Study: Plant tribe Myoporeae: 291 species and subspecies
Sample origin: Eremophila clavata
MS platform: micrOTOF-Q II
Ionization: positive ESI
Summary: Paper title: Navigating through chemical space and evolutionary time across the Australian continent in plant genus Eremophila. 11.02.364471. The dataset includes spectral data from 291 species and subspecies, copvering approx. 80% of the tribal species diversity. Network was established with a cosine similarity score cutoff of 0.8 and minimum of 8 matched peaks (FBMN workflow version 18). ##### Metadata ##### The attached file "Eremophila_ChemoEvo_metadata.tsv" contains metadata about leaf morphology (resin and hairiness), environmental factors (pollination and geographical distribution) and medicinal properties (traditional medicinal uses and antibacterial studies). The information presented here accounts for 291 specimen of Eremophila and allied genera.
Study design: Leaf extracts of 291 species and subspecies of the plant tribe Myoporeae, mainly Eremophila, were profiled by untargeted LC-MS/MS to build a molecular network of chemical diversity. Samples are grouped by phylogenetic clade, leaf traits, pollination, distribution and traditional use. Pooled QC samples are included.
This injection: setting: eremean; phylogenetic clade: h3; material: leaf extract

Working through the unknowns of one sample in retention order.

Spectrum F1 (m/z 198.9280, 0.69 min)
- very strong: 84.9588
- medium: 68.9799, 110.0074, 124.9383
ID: Reads as inorganic or metal-containing ion. Estimated probability 0.80.

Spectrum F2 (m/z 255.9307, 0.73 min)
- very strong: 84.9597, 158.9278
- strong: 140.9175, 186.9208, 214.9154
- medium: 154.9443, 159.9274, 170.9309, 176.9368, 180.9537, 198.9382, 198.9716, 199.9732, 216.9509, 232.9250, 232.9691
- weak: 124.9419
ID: Reads as inorganic or metal-containing ion. Estimated probability 0.80.

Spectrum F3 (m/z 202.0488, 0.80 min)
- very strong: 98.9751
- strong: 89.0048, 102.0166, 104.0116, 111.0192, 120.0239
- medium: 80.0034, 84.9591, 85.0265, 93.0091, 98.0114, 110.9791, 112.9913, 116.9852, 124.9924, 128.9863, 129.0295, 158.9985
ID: Probably not a sample metabolite as such: calcium adduct ion, CaC6H14N2OS+. Estimated probability 0.52.

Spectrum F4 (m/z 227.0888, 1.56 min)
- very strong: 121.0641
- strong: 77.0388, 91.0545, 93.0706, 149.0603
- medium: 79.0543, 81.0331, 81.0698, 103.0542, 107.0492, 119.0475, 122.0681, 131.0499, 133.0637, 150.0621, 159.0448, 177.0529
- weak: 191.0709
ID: [M+H]+ of C11H14O5; best candidate, uncertain: Genipin, COC(=O)C1=COC(O)C2C(CO)=CCC12. Likely class: Prenol lipids. This scan alone may not settle the call. Estimated probability 0.60.
Peak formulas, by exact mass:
- 191.0709 = C11H11O3+ (2 H2O lost)
- 177.0529 = C10H9O3+ (CH6O2 lost)
- 159.0448 = C10H7O2+ (CH8O3 lost)
- 149.0603 = C9H9O2+ (C2H6O3 lost)
- 133.0637 = C9H9O+ (C2H6O4 lost)
- 131.0499 = C9H7O+ (C2H8O4 lost)
- 121.0641 = C8H9O+
- 119.0475 = C8H7O+
- 107.0492 = C7H7O+
- 103.0542 = C8H7+
- 93.0706 = C7H9+
- 91.0545 = C7H7+
- 81.0698 = C6H9+
- 81.0331 = C5H5O+
- 79.0543 = C6H7+
- 77.0388 = C6H5+
Candidates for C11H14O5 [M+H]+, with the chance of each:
- Genipin, COC(=O)C1=COC(O)C2C(CO)=CCC12: 60%
- Verbenalol, COC(=O)C1=COC(O)C2C(C)CC(=O)C12: 9%
- COC1OC=C(C(=O)O)C2CC=C(CO)C12: 3%
- other: 28%

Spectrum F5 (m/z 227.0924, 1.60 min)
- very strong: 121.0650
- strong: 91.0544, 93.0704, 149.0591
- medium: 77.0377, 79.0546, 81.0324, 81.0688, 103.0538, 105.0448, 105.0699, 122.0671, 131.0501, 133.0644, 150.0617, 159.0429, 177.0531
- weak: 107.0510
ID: [M+H]+ of C11H14O5; a weak lead is Genipin, COC(=O)C1=COC(O)C2C(CO)=CCC12 or something close to it. Likely class: Prenol lipids. Estimated probability 0.57.
Peak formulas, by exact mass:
- 177.0531 = C10H9O3+ (CH6O2 lost)
- 159.0429 = C10H7O2+ (CH8O3 lost)
- 149.0591 = C9H9O2+ (C2H6O3 lost)
- 133.0644 = C9H9O+ (C2H6O4 lost)
- 131.0501 = C9H7O+ (C2H8O4 lost)
- 121.0650 = C8H9O+
- 105.0699 = C8H9+
- 103.0538 = C8H7+
- 93.0704 = C7H9+
- 91.0544 = C7H7+
- 81.0688 = C6H9+
- 81.0324 = C5H5O+
- 79.0546 = C6H7+
- 77.0377 = C6H5+
Candidates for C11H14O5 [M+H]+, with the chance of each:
- Genipin, COC(=O)C1=COC(O)C2C(CO)=CCC12: 44%
- Verbenalol, COC(=O)C1=COC(O)C2C(C)CC(=O)C12: 11%
- COC1OC=C(C(=O)O)C2CC=C(CO)C12: 3%
- other: 42%

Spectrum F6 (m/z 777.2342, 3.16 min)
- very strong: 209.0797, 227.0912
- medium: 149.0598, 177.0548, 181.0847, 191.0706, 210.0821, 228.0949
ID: Ion formula probably C33H45O21+. Estimated probability 0.66.
Peak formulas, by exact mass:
- 227.0912 = C11H15O5+
- 209.0797 = C11H13O4+
- 191.0706 = C11H11O3+
- 181.0847 = C10H13O3+
- 177.0548 = C10H9O3+
- 149.0598 = C9H9O2+

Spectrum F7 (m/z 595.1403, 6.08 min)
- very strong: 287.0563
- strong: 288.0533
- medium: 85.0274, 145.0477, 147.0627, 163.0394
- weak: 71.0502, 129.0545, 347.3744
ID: [M+H]+ of C30H26O13; a weak lead is Tiliroside, O=C(C=Cc1ccc(O)cc1)OCC1OC(Oc2c(-c3ccc(O)cc3)oc3cc(O)cc(O)c3c2=O)C(O)C(O)C1O or something close to it. Estimated probability 0.66.
Peak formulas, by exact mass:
- 287.0563 = C15H11O6+
- 163.0394 = C9H7O3+
- 145.0477 = C6H9O4+
- 129.0545 = C6H9O3+
- 85.0274 = C4H5O2+
- 71.0502 = C4H7O+
Candidates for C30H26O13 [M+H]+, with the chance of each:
- Tiliroside, O=C(C=Cc1ccc(O)cc1)OCC1OC(Oc2c(-c3ccc(O)cc3)oc3cc(O)cc(O)c3c2=O)C(O)C(O)C1O: 38%
- other: 62%

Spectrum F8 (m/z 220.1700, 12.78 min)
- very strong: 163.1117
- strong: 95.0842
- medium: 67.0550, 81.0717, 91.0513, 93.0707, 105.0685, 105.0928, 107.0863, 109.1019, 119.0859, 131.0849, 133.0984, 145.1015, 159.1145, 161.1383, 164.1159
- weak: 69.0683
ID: Ion formula probably C14H22NO+. Estimated probability 0.57.
Peak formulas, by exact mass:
- 163.1117 = C11H15O+ (C3H7N lost)
- 145.1015 = C11H13+ (C3H9NO lost)
- 131.0849 = C10H11+ (C4H11NO lost)
- 119.0859 = C9H11+
- 109.1019 = C8H13+
- 107.0863 = C8H11+
- 105.0685 = C8H9+
- 95.0842 = C7H11+
- 93.0707 = C7H9+
- 81.0717 = C6H9+
- 69.0683 = C5H9+
- 67.0550 = C5H7+

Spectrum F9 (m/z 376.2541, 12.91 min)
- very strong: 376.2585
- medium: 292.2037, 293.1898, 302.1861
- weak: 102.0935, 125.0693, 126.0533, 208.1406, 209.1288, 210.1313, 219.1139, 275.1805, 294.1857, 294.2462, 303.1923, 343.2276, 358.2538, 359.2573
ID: Ion formula probably C21H34N3O3+.
